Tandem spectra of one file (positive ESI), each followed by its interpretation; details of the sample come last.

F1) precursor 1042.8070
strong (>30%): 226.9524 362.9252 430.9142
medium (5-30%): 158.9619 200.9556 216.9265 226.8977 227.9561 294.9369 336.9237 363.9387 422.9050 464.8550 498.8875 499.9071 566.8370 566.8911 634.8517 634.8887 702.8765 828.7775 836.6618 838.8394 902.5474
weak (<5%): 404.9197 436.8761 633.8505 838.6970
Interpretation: Tentative composition C64H109NNaO8+. This ion alone may not settle the call. Much of the strong signal is not assigned to this ion. RT 12.2 min.

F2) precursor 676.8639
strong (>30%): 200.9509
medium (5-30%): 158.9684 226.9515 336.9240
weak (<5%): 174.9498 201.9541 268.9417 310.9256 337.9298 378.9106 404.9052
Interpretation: Likely inorganic or metal-containing ion. RT 12.3 min.

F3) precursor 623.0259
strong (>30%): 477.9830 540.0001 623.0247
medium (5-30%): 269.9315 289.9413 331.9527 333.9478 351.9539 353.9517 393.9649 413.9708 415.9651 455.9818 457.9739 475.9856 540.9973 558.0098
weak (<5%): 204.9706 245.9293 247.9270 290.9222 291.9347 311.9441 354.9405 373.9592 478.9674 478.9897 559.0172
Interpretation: Likely inorganic or metal-containing ion. RT 14.0 min.

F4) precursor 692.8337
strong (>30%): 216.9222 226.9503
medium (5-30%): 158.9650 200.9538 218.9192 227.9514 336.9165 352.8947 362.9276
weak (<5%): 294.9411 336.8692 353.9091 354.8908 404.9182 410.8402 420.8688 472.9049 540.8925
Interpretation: Likely inorganic or metal-containing ion. RT 12.2 min.

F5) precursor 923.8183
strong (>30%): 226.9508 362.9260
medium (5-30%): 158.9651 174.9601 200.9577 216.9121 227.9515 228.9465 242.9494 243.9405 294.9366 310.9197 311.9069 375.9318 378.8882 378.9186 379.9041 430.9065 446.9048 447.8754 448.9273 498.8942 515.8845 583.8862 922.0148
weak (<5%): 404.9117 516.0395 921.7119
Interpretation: Probably not a sample metabolite as such: salt cluster ion, C13H16NO24Na12K2+. A better scan would help confirm this. RT 12.1 min.

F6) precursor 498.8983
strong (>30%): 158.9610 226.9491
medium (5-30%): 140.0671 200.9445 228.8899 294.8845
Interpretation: Likely inorganic or metal-containing ion. RT 12.3 min.

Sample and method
Mass spectrometer: maXis
Sample: run type: blank; method: positive mode LC-MS/MS, maXis
Data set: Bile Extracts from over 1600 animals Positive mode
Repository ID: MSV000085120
